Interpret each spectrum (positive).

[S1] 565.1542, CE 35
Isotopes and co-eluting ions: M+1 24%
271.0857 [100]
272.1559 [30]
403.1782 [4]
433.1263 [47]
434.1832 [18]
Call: Ion formula probably C26H29O14+. This scan alone may not settle the call. Some main peaks are unassigned, so the spectrum may be mixed. tR 46.1 min.

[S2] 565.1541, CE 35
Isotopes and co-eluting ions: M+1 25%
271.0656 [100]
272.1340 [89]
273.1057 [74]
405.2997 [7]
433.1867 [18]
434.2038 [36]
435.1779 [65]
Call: Ion formula probably C26H29O14+. This scan alone may not settle the call. Some main peaks are unassigned, so the spectrum may be mixed. tR 46.3 min.

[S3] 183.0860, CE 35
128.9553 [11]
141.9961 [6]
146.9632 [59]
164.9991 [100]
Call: Ion formula probably C6H15O6+. Some main peaks are unassigned, so the spectrum may be mixed. The spectrum may be mixed. tR 46.3 min.

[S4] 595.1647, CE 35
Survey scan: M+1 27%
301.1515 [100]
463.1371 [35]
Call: Ion formula probably C27H31O15+. This scan alone may not settle the call. tR 45.9 min.

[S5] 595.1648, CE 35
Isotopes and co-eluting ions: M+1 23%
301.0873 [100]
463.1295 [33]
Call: Ion formula probably C27H31O15+. This scan alone may not settle the call. (p = 0.90). tR 46.4 min.
Annotated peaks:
  301.0873 = C20H13O3+

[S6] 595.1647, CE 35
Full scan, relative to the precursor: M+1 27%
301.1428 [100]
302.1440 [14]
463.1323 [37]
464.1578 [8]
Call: Ion formula probably C27H31O15+. This scan alone may not settle the call. (p = 0.85). tR 45.9 min.
Annotated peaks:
  301.1428 = C18H21O4+

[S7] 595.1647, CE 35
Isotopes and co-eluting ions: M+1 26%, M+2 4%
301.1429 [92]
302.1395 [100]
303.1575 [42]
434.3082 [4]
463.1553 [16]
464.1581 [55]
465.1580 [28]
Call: Ion formula probably C27H31O15+. This scan alone may not settle the call. tR 46.0 min.

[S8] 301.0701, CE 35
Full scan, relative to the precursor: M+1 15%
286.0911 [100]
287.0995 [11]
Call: Composition C16H13O6+; not identified further. This scan alone may not settle the call. Some main peaks are unassigned, so the spectrum may be mixed. tR 46.0 min.

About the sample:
Listed for the study as a whole: Petroselinum crispum, blank sample
Mass spectrometer: LTQ-FT (Thermo Fisher Scientific)
Sample: treatment: cultivation shelf grown; cultivar: Paramount; tissue: root; organism: Petroselinum crispum
Dataset: LC-MS analysis of parsley
Repository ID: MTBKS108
